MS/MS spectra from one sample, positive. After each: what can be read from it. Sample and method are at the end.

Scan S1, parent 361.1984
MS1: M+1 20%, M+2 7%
Main peaks (>15%)	361.199 [C17H25N6O3+ (precursor)] 175.119 [C6H15N4O2+ (C11H10N2O lost)]
Other peaks (<15%)	159.092 [C10H11N2+] 201.124 [C9H17N2O3+ (C8H8N4 lost)] 133.061 [C4H9N2O3+] 86.097 [C5H12N+] 70.065 [C4H8N+] 72.081 [C4H10N+] 60.056 299.150 [C16H19N4O2+ (CH6N2O lost)] 116.071 [C5H10NO2+] 229.119 [C11H13N6+ (C6H12O3 lost)] 158.092 [C6H12N3O2+] 344.175 198.088 [C8H12N3O3+ (C9H13N3 lost)] 112.087 [C5H10N3+] 343.158 327.145 100.051 [C3H6N3O+] 147.077 [C5H11N2O3+] 115.087 [C5H11N2O+] 87.056 [C3H7N2O+]
Interpretation: Tentatively tryptophylarginine, NC(N)=NCCCC(NC(=O)C(N)Cc1c[nH]c2ccccc12)C(=O)O or a related isomer (C17H24N6O3, [M+H]+). (p = 0.61). Observed at 479 s. Energy setting: 30.
Ranked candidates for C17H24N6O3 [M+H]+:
- tryptophylarginine, NC(N)=NCCCC(NC(=O)C(N)Cc1c[nH]c2ccccc12)C(=O)O (0.61)
- N=C(N)NCCCC(N)C(=O)NC(Cc1c[nH]c2ccccc12)C(=O)O (0.11)
- none of these (0.28)

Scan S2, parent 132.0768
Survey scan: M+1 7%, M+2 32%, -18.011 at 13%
Main peaks (>15%)	90.055 [C3H8NO2+ (CH2N2 lost)] 132.077 [C4H10N3O2+ (precursor)] 86.097
Other peaks (<15%)	87.056 [C3H7N2O+ (CH3NO lost)] 86.061 114.066 72.044
Interpretation: [M+H]+ of C4H9N3O2, probably Creatine, CN(CC(=O)O)C(=N)N. (p = 0.89). Observed at 454 s. Energy setting: 30.
Ranked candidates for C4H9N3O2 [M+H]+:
- Creatine, CN(CC(=O)O)C(=N)N (0.89)
- none of these (0.11)

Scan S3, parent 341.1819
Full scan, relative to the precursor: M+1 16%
Main peaks (>15%)	70.065 [C4H8N+] 341.182 [C15H25N4O5+ (precursor)] 226.119 [C10H16N3O3+ (C5H9NO2 lost)] 244.129 [C10H18N3O4+ (C5H7NO lost)] 115.087 [C5H11N2O+] 147.077 [C5H11N2O3+ (C10H14N2O2 lost)]
Other peaks (<15%)	198.124 [C9H16N3O2+ (C6H9NO3 lost)] 227.103 [C10H15N2O4+ (C5H10N2O lost)] 130.050 [C5H8NO3+] 116.071 [C5H10NO2+] 126.055 [C6H8NO2+] 324.155 [C15H22N3O5+ (NH3 lost)] 101.071 [C4H9N2O+] 98.060 244.157 84.045 209.091 110.071 84.081 210.061 195.112 324.036
Interpretation: Tentatively Pro-Gln-Pro, NC(=O)CCC(NC(=O)C1CCCN1)C(=O)N1CCCC1C(=O)O or a related isomer (C15H24N4O5, [M+H]+). (p = 0.53). Observed at 458 s. Energy setting: 30.
Ranked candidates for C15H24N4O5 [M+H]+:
- Pro-Gln-Pro, NC(=O)CCC(NC(=O)C1CCCN1)C(=O)N1CCCC1C(=O)O (0.53)
- none of these (0.47)

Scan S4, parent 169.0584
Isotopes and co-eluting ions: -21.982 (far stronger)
Main peaks (>15%)	151.048 [C5H8N2NaO2+ (H2O lost)] 152.032 [C5H7NNaO3+ (NH3 lost)] 152.071 169.060 [C5H10N2NaO3+ (precursor)] 122.071 109.065
Other peaks (<15%)	123.055 81.071 123.080 56.007
Interpretation: [M+Na]+ of C5H10N2O3, probably Glutamine, NC(=O)CCC(N)C(=O)O. Class: Carboxylic acids and derivatives. A better scan would help confirm this. (p = 0.87). Observed at 475 s. Energy setting: 30.
Ranked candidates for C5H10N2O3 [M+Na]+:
- Glutamine, NC(=O)CCC(N)C(=O)O (0.87)
- none of these (0.13)

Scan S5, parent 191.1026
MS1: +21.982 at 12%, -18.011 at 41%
Main peaks (>15%)	120.065 [C4H10NO3+ (C3H5NO lost)] 74.060 [C3H8NO+ (C4H7NO3 lost)] 173.092 [C7H13N2O3+ (H2O lost)]
Other peaks (<15%)	130.050 [C5H8NO3+ (C2H7NO lost)] 102.055 [C4H8NO2+ (C3H7NO2 lost)] 191.102 [C7H15N2O4+ (precursor)] 56.050 [C3H6N+ (C4H9NO4 lost)] 174.095 100.076 84.045 145.097 73.028 128.090 95.061 128.071 85.085
Interpretation: Tentatively alanyl-threonine, CC(N)C(=O)NC(C(=O)O)C(C)O or a related isomer (C7H14N2O4, [M+H]+). Class: Carboxylic acids and derivatives. (p = 0.53). Observed at 474 s. Energy setting: 30.
Ranked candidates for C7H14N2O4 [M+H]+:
- alanyl-threonine, CC(N)C(=O)NC(C(=O)O)C(C)O (0.53)
- none of these (0.47)

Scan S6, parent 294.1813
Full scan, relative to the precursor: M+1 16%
Main peaks (>15%)	84.081 [C5H10N+] 294.181 [C15H24N3O3+ (precursor)] 129.102 [C6H13N2O+ (C9H11NO2 lost)]
Other peaks (<15%)	277.155 [C15H21N2O3+ (NH3 lost)] 147.113 [C6H15N2O2+ (C9H9NO lost)] 276.144 101.107 [C5H13N2+ (C10H11NO3 lost)] 72.081 130.086 120.081 276.092 258.134 230.139 86.097 276.172 56.050 166.086 260.128
Interpretation: Tentatively Lysylphenylalanine, NCCCCC(N)C(=O)NC(Cc1ccccc1)C(=O)O or a related isomer (C15H23N3O3, [M+H]+). (p = 0.58). Observed at 481 s. Energy setting: 30.
Ranked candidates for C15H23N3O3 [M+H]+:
- Lysylphenylalanine, NCCCCC(N)C(=O)NC(Cc1ccccc1)C(=O)O (0.58)
- phenylalanyllysine, NCCCCC(NC(=O)C(N)Cc1ccccc1)C(=O)O (0.06)
- none of these (0.36)

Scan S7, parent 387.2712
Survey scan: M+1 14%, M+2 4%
Main peaks (>15%)	387.271 [C17H35N6O4+ (precursor)] 175.119 [C6H15N4O2+] 70.065 [C4H8N+] 105.070 [C8H9+]
Other peaks (<15%)	86.097 [C5H12N+] 72.081 [C4H10N+] 185.165 [C10H21N2O+] 215.139 [C10H19N2O3+ (C7H16N4O lost)] 116.071 [C5H10NO2+] 187.107 [C8H15N2O3+] 158.092 [C6H12N3O2+] 257.161 [C11H21N4O3+ (C6H14N2O lost)] 142.098 [C6H12N3O+] 60.056 352.234 [C17H30N5O3+ (H2O + NH3 lost)] 129.102 [C6H13N2O+] 115.087 [C5H11N2O+] 213.160 [C11H21N2O2+ (C6H14N4O2 lost)] 370.243 112.087 [C5H10N3+] 224.103 252.098
Interpretation: Tentatively VIR, CCC(C)C(NC(=O)C(N)C(C)C)C(=O)NC(CCCN=C(N)N)C(=O)O or a related isomer (C17H34N6O4, [M+H]+). Class: Polypeptides. (p = 0.52). Observed at 465 s. Energy setting: 30.
Ranked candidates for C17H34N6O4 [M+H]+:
- VIR, CCC(C)C(NC(=O)C(N)C(C)C)C(=O)NC(CCCN=C(N)N)C(=O)O (0.18)
- valylleucylarginine, CC(C)CC(NC(=O)C(N)C(C)C)C(=O)NC(CCCN=C(N)N)C(=O)O (0.10)
- none of these (0.72)

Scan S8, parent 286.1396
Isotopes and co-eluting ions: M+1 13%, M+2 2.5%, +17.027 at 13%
Main peaks (>15%)	189.087 [C7H13N2O4+ (C5H7NO lost)] 286.140 [C12H20N3O5+ (precursor)] 70.065 [C4H8N+] 86.060 [C4H8NO+]
Other peaks (<15%)	114.055 142.050 211.107 110.071 72.081 171.076
Interpretation: Likely O=C(O)CNC(=O)C1CC(O)CN1C(=O)C1CCCN1 or a close isomer (C12H19N3O5, [M+H]+). Class: Carboxylic acids and derivatives. (p = 0.71). Observed at 476 s. Energy setting: 30.
Ranked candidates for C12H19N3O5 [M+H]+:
- O=C(O)CNC(=O)C1CC(O)CN1C(=O)C1CCCN1 (0.71)
- none of these (0.29)

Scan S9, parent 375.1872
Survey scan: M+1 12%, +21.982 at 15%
Main peaks (>15%)	147.076 [C5H11N2O3+] 375.188 [C15H27N4O7+ (precursor)] 86.097 [C5H12N+] 130.050 [C5H8NO3+] 72.081 [C4H10N+] 201.124 [C9H17N2O3+ (C6H10N2O4 lost)] 210.107 209.104 [C9H13N4O2+ (C6H14O5 lost)] 205.082 [C7H13N2O5+ (C8H14N2O2 lost)] 110.071 [C5H8N3+] 357.177 [C15H25N4O6+ (H2O lost)] 171.113 [C8H15N2O2+] 143.117 [C7H15N2O+] 229.118 [C10H17N2O4+ (C5H10N2O3 lost)]
Other peaks (<15%)	286.139 [C12H20N3O5+ (C3H7NO2 lost)] 84.045 [C4H6NO+] 187.072 [C7H11N2O4+ (C8H16N2O3 lost)] 193.080 304.150 [C12H22N3O6+ (C3H5NO lost)] 192.076 [C9H10N3O2+ (C6H17NO5 lost)] 84.081 [C5H10N+] 276.120 [C10H18N3O6+ (C5H9NO lost)]
Interpretation: Best ion formula, uncertain: C15H27N4O7+. This spectrum alone may not be enough to confirm it. (p = 0.75). Observed at 463 s. Energy setting: 30.

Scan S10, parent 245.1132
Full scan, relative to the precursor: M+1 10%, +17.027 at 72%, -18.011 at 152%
Main peaks (>15%)	227.102 116.071 [C5H10NO2+ (C5H7NO3 lost)] 84.045 [C4H6NO+ (C6H11NO4 lost)] 70.065 [C4H8N+ (C6H9NO5 lost)] 228.106
Other peaks (<15%)	227.122 245.112 [C10H17N2O5+ (precursor)] 181.097 [C9H13N2O2+ (CH2O2 + H2O lost)] 209.092 [C10H13N2O3+ (2 H2O lost)] 117.074 102.055 [C4H8NO2+ (C6H9NO3 lost)] 83.061 208.758 85.048 56.050 86.097 128.071 71.069 129.103 210.095 150.091 182.101
Interpretation: The ion is C10H17N2O5+. Class: Carboxylic acids and derivatives. (p = 1.00). Observed at 464 s. Energy setting: 30.

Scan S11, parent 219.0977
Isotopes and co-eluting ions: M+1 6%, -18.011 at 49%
Main peaks (>15%)	148.061 [C5H10NO4+ (C3H5NO lost)] 130.050 [C5H8NO3+ (C3H7NO2 lost)] 219.098 [C8H15N2O5+ (precursor)] 84.045 [C4H6NO+ (C4H9NO4 lost)]
Other peaks (<15%)	102.055 [C4H8NO2+ (C4H7NO3 lost)] 156.102 201.106 90.055 [C3H8NO2+ (C5H7NO3 lost)] 184.061 [C8H10NO4+ (H2O + NH3 lost)] 84.081 [C5H10N+ (C3H5NO5 lost)] 201.087 [C8H13N2O4+ (H2O lost)] 202.089 173.092 [C7H13N2O3+ (CH2O2 lost)] 202.108 155.082 91.059 114.066 84.064 85.048 83.061 156.087 142.086
Interpretation: Likely Alanine glutamate, CC(N)C(=O)NC(CCC(=O)O)C(=O)O or a close isomer (C8H14N2O5, [M+H]+). Class: Carboxylic acids and derivatives. (p = 0.80). Observed at 480 s. Energy setting: 30.
Ranked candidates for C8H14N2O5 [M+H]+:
- Alanine glutamate, CC(N)C(=O)NC(CCC(=O)O)C(=O)O (0.80)
- none of these (0.20)

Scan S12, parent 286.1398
Main peaks (>15%)	70.065 [C4H8N+] 189.087 [C7H13N2O4+ (C5H7NO lost)] 116.071 [C5H10NO2+ (C7H10N2O3 lost)] 86.060 [C4H8NO+] 227.103 [C10H15N2O4+ (C2H5NO lost)]
Other peaks (<15%)	84.045 [C4H6NO+] 154.061 [C6H8N3O2+ (C6H12O3 lost)] 269.124 112.087 [C5H10N3+ (C7H10O5 lost)] 252.098 [C11H14N3O4+ (CH6O lost)] 115.087 [C5H11N2O+ (C7H9NO4 lost)] 175.119 158.092 [C6H12N3O2+ (C6H8O3 lost)] 268.140 226.119 [C10H16N3O3+ (C2H4O2 lost)] 181.098 [C9H13N2O2+ (C3H7NO3 lost)] 251.114 114.055 209.093 60.056 129.066 142.050
Interpretation: Tentatively O=C(O)CNC(=O)C1CC(O)CN1C(=O)C1CCCN1 or a related isomer (C12H19N3O5, [M+H]+). Class: Carboxylic acids and derivatives. (p = 0.65) The spectrum may be mixed. Observed at 466 s. Energy setting: 30.
Ranked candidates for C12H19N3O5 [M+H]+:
- O=C(O)CNC(=O)C1CC(O)CN1C(=O)C1CCCN1 (0.65)
- none of these (0.35)

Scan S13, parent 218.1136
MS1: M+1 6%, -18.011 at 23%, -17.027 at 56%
Main peaks (>15%)	200.103 [C8H14N3O3+ (H2O lost)] 90.055 [C3H8NO2+ (C5H8N2O2 lost)] 201.086 [C8H13N2O4+ (NH3 lost)] 84.045 [C4H6NO+ (C4H10N2O3 lost)] 83.061 [C4H7N2+ (C4H9NO4 lost)] 155.081 [C7H11N2O2+ (CH5NO2 lost)]
Other peaks (<15%)	101.071 [C4H9N2O+ (C4H7NO3 lost)] 115.087 [C5H11N2O+ (C3H5NO3 lost)] 183.077 [C8H11N2O3+ (H2O + NH3 lost)] 154.098 [C7H12N3O+ (CH2O2 + H2O lost)] 156.065 143.082 175.120 70.065 147.077 129.066 113.071 157.109 110.060 210.087
Interpretation: Tentatively H-Gln-Ala-OH, CC(NC(=O)C(N)CCC(N)=O)C(=O)O or a related isomer (C8H15N3O4, [M+H]+). Class: Carboxylic acids and derivatives. (p = 0.53). Observed at 475 s. Energy setting: 30.
Ranked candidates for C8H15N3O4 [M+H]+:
- H-Gln-Ala-OH, CC(NC(=O)C(N)CCC(N)=O)C(=O)O (0.53)
- none of these (0.47)

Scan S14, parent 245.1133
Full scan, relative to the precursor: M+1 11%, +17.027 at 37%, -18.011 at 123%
Main peaks (>15%)	227.102 [C10H15N2O4+ (H2O lost)] 116.071 [C5H10NO2+ (C5H7NO3 lost)] 84.045 [C4H6NO+ (C6H11NO4 lost)] 70.065 [C4H8N+ (C6H9NO5 lost)]
Other peaks (<15%)	209.093 [C10H13N2O3+ (2 H2O lost)] 181.098 [C9H13N2O2+ (CH2O2 + H2O lost)] 228.106 112.087 245.115 [C10H17N2O5+ (precursor)] 113.091 199.072 [C8H11N2O4+ (C2H6O lost)] 102.055 [C4H8NO2+ (C6H9NO3 lost)] 138.055 117.074 83.061 227.183 84.081 142.122 60.056 157.061 96.064 72.081
Interpretation: Tentatively Glu-Pro, NC(CCC(=O)O)C(=O)N1CCCC1C(=O)O or a related isomer (C10H16N2O5, [M+H]+). Class: Carboxylic acids and derivatives. (p = 0.69). Observed at 458 s. Energy setting: 30.
Ranked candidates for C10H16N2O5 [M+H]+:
- Glu-Pro, NC(CCC(=O)O)C(=O)N1CCCC1C(=O)O (0.69)
- none of these (0.31)

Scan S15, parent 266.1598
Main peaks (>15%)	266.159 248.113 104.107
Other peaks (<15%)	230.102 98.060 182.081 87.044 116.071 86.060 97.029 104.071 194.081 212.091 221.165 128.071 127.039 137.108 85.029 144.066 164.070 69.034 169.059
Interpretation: The ion is C11H24NO6+. The spectrum may be mixed. Observed at 463 s. Energy setting: 30.

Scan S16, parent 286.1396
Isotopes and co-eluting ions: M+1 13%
Main peaks (>15%)	189.087 [C7H13N2O4+ (C5H7NO lost)] 286.140 [C12H20N3O5+ (precursor)] 70.065 [C4H8N+] 86.060 [C4H8NO+]
Other peaks (<15%)	211.107 114.055 142.050 116.070 268.042 112.087 227.103 156.077 84.045
Interpretation: Likely O=C(O)CNC(=O)C1CC(O)CN1C(=O)C1CCCN1 or a close isomer (C12H19N3O5, [M+H]+). Class: Carboxylic acids and derivatives. (p = 0.71). Observed at 471 s. Energy setting: 30.
Ranked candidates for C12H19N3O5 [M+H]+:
- O=C(O)CNC(=O)C1CC(O)CN1C(=O)C1CCCN1 (0.71)
- none of these (0.29)

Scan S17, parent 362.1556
Main peaks (>15%)	86.097 [C5H12N+] 231.061 [C8H11N2O6+ (C6H13NO2 lost)] 245.077 [C9H13N2O6+ (C5H11NO2 lost)] 70.065 [C4H8N+] 217.082 [C8H13N2O5+ (C6H11NO3 lost)] 132.102 [C6H14NO2+] 185.056 [C7H9N2O4+ (C7H15NO4 lost)] 88.040 [C3H6NO2+] 102.055 [C4H8NO2+] 72.081 [C4H10N+] 326.710 203.067 [C7H11N2O5+ (C7H13NO3 lost)] 158.045 [C6H8NO4+] 201.124 [C9H17N2O3+ (C5H7NO5 lost)] 152.057 130.050 [C5H8NO3+] 84.045 [C4H6NO+] 187.107 [C8H15N2O3+ (C6H9NO5 lost)] 70.029 [C3H4NO+] 298.139 [C13H20N3O5+ (CH2O2 + H2O lost)] 229.119 [C10H17N2O4+ (C4H7NO4 lost)]
Other peaks (<15%)	362.158 [C14H24N3O8+ (precursor)]
Interpretation: C14H24N3O8+; most likely C14H23N3O8 as [M+H]+. No structure assigned. (p = 0.99). Observed at 471 s. Energy setting: 30.
Ranked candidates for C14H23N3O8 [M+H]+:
- Asp-Asp-Ile, CCC(C)C(NC(=O)C(CC(=O)O)NC(=O)C(N)CC(=O)O)C(=O)O (0.11)
- Asp-Asp-Leu, CC(C)CC(NC(=O)C(CC(=O)O)NC(=O)C(N)CC(=O)O)C(=O)O (0.09)
- none of these (0.80)

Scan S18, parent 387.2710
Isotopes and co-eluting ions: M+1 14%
Main peaks (>15%)	387.271 [C17H35N6O4+ (precursor)] 175.119 [C6H15N4O2+] 86.097 [C5H12N+]
Other peaks (<15%)	185.165 [C10H21N2O+] 105.070 [C8H9+] 72.081 [C4H10N+] 70.065 [C4H8N+] 158.092 [C6H12N3O2+] 271.176 [C12H23N4O3+ (C5H12N2O lost)] 116.071 [C5H10NO2+] 156.113 [C7H14N3O+] 60.056 213.160 [C11H21N2O2+ (C6H14N4O2 lost)] 255.091 130.098 [C5H12N3O+] 112.087 [C5H10N3+] 187.108 [C8H15N2O3+] 115.086 [C5H11N2O+] 370.245 [C17H32N5O4+ (NH3 lost)] 352.236 84.081 [C5H10N+] 288.203 [C12H26N5O3+ (C5H9NO lost)]
Interpretation: Tentatively VIR, CCC(C)C(NC(=O)C(N)C(C)C)C(=O)NC(CCCN=C(N)N)C(=O)O or a related isomer (C17H34N6O4, [M+H]+). Class: Polypeptides. (p = 0.52). Observed at 472 s. Energy setting: 30.
Ranked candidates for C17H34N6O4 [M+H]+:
- VIR, CCC(C)C(NC(=O)C(N)C(C)C)C(=O)NC(CCCN=C(N)N)C(=O)O (0.18)
- valylleucylarginine, CC(C)CC(NC(=O)C(N)C(C)C)C(=O)NC(CCCN=C(N)N)C(=O)O (0.10)
- none of these (0.72)

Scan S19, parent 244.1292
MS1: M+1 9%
Main peaks (>15%)	70.065 [C4H8N+ (C6H10N2O4 lost)] 244.130 [C10H18N3O4+ (precursor)] 147.077 [C5H11N2O3+ (C5H7NO lost)] 227.103 [C10H15N2O4+ (NH3 lost)] 226.119 [C10H16N3O3+ (H2O lost)] 130.050 [C5H8NO3+ (C5H10N2O lost)]
Other peaks (<15%)	70.029 [C3H4NO+ (C7H14N2O3 lost)] 116.071 [C5H10NO2+ (C5H8N2O2 lost)] 185.056 [C7H9N2O4+ (C3H9N lost)] 84.045 [C4H6NO+ (C6H12N2O3 lost)] 199.072 [C8H11N2O4+ (C2H7N lost)] 153.066 [C7H9N2O2+ (C3H9NO2 lost)] 83.061 [C4H7N2+ (C6H11NO4 lost)] 173.093 [C7H13N2O3+ (C3H5NO lost)] 227.066 101.071 129.066 209.092 115.087 226.180 125.072 181.098
Interpretation: Likely Pro-Gln, NC(=O)CCC(NC(=O)C1CCCN1)C(=O)O or a close isomer (C10H17N3O4, [M+H]+). Class: Carboxylic acids and derivatives. (p = 0.80). Observed at 477 s. Energy setting: 30.
Ranked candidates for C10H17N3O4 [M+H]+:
- Pro-Gln, NC(=O)CCC(NC(=O)C1CCCN1)C(=O)O (0.80)
- none of these (0.20)

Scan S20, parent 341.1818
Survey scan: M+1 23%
Main peaks (>15%)	341.183 [C15H25N4O5+ (precursor)] 70.065 [C4H8N+] 244.130 [C10H18N3O4+ (C5H7NO lost)] 226.119 [C10H16N3O3+ (C5H9NO2 lost)] 147.077 [C5H11N2O3+ (C10H14N2O2 lost)]
Other peaks (<15%)	115.087 [C5H11N2O+] 227.103 [C10H15N2O4+ (C5H10N2O lost)] 195.076 [C9H11N2O3+ (C6H14N2O2 lost)] 198.124 [C9H16N3O2+ (C6H9NO3 lost)] 130.050 [C5H8NO3+] 98.060 [C5H8NO+] 126.055 [C6H8NO2+] 195.114 [C10H15N2O2+ (C5H10N2O3 lost)] 324.155 [C15H22N3O5+ (NH3 lost)] 226.046 [C8H8N3O5+ (C7H17N lost)] 226.079 116.071 179.049 244.101 100.022 86.097 101.071
Interpretation: Likely Pro-Pro-Gln, NC(=O)CCC(NC(=O)C1CCCN1C(=O)C1CCCN1)C(=O)O or a close isomer (C15H24N4O5, [M+H]+). (p = 0.73). Observed at 466 s. Energy setting: 30.
Ranked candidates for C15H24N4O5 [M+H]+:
- Pro-Pro-Gln, NC(=O)CCC(NC(=O)C1CCCN1C(=O)C1CCCN1)C(=O)O (0.73)
- none of these (0.27)

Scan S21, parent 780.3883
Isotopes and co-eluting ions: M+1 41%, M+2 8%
Main peaks (>15%)	437.214 780.389 [C34H54N9O12+ (precursor)] 110.071 [C5H8N3+] 235.119 [C11H15N4O2+] 72.081 [C4H10N+] 243.109 [C9H15N4O4+] 227.102 [C10H15N2O4+]
Other peaks (<15%)	209.092 [C10H13N2O3+] 74.060 [C3H8NO+] 70.065 [C4H8N+] 225.098 [C9H13N4O3+] 340.162 [C14H22N5O5+] 344.181 [C15H26N3O6+] 322.150 126.055 [C6H8NO2+] 166.061 [C7H8N3O2+] 98.060 [C5H8NO+] 332.172 [C16H22N5O3+] 326.172 253.093 207.124 156.076
Interpretation: Best ion formula, uncertain: C34H54N9O12+. (p = 0.69). Observed at 466 s. Energy setting: 30.
Ranked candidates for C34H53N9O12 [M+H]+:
- CC(=O)NC(C(=O)NC(C(=O)NC(C(=O)N1CCCC1C(=O)N1CCCC1C(=O)NC(Cc1cnc[nH]1)C(=O)NC(CO)C(=O)O)C(C)C)C(C)O)C(C)O (in silico) (0.16)
- none of these (0.84)

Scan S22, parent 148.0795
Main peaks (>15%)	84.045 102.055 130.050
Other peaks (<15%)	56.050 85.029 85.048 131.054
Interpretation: [M+H]+ of C5H10N2O3, probably Glutamine, NC(=O)CCC(N)C(=O)O. Class: Carboxylic acids and derivatives. The selected precursor is its M+1 isotope peak. (p = 0.85) The spectrum may be mixed. Observed at 474 s. Energy setting: 30.

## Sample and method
Instrument: Thermo Q Exactive HF hybrid Orbitrap
Sample metadata: run type: pooled QC; chromatography: HILIC; XBridge BEH Amide (100 x 2.1mm,2.5um); material: Feces
Study: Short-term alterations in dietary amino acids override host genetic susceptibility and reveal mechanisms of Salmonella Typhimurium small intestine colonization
